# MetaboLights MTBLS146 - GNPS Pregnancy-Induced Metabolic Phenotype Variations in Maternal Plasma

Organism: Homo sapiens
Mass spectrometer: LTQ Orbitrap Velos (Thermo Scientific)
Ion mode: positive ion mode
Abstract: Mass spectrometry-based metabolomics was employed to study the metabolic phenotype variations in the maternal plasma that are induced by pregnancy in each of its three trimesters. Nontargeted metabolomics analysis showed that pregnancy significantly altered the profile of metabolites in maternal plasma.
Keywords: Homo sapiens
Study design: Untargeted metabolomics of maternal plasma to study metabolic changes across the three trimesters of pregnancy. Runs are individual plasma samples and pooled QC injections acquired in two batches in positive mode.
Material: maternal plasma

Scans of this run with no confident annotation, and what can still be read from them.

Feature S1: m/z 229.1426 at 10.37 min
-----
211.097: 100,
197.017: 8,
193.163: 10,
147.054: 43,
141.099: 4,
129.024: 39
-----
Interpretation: Composition C12H21O4+; not identified further. This scan alone may not settle the call. Much of the strong signal is not assigned to this ion.

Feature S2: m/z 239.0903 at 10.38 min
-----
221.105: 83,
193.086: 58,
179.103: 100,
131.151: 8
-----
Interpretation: Tentative composition C12H15O5+. This scan alone may not settle the call. Much of the strong signal is not assigned to this ion.

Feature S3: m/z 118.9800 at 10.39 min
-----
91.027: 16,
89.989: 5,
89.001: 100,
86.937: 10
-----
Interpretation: Reads as inorganic or metal-containing ion. This scan alone may not settle the call. Confidence 0.78.

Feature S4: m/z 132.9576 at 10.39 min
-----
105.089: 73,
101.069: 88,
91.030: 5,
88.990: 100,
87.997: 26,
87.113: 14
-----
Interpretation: Reads as inorganic or metal-containing ion. This scan alone may not settle the call. Confidence 0.78.

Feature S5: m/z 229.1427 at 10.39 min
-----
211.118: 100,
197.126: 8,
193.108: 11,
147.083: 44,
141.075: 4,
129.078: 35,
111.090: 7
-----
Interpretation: Composition C12H21O4+; not identified further. This scan alone may not settle the call. Much of the strong signal is not assigned to this ion.

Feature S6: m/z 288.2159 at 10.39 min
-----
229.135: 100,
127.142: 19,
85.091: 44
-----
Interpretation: Tentative composition C15H30NO4+. This scan alone may not settle the call. Much of the strong signal is not assigned to this ion.

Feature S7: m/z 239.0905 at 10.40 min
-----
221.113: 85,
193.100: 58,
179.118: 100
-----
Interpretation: Tentative composition C12H15O5+. This scan alone may not settle the call. Much of the strong signal is not assigned to this ion.

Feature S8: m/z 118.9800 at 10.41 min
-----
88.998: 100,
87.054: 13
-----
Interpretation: Reads as inorganic or metal-containing ion. This scan alone may not settle the call. Confidence 0.78.

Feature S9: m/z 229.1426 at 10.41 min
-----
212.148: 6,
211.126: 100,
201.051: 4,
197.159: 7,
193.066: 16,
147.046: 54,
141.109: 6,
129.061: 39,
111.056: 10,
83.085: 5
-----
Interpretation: Tentative composition C12H21O4+. This scan alone may not settle the call. Much of the strong signal is not assigned to this ion.

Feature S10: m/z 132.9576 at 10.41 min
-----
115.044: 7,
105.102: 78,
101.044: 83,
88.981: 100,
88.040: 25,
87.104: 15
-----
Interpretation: Reads as inorganic or metal-containing ion. This scan alone may not settle the call. Confidence 0.77.

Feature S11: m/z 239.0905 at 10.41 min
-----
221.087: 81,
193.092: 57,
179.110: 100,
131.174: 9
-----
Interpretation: Composition C12H15O5+; not identified further. This scan alone may not settle the call. Much of the strong signal is not assigned to this ion.

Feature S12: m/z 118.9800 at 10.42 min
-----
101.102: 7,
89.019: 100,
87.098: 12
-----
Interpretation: Reads as inorganic or metal-containing ion. This scan alone may not settle the call. Confidence 0.78.

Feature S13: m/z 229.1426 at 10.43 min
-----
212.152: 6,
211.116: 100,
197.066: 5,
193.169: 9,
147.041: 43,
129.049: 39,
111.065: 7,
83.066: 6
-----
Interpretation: Tentative composition C12H21O4+. This scan alone may not settle the call. Much of the strong signal is not assigned to this ion.

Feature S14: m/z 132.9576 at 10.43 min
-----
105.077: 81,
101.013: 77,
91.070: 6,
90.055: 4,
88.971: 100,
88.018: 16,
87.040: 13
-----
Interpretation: Reads as inorganic or metal-containing ion. This scan alone may not settle the call. Confidence 0.62.

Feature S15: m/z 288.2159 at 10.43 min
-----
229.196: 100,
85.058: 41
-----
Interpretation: Tentative composition C15H30NO4+. This scan alone may not settle the call. Much of the strong signal is not assigned to this ion.
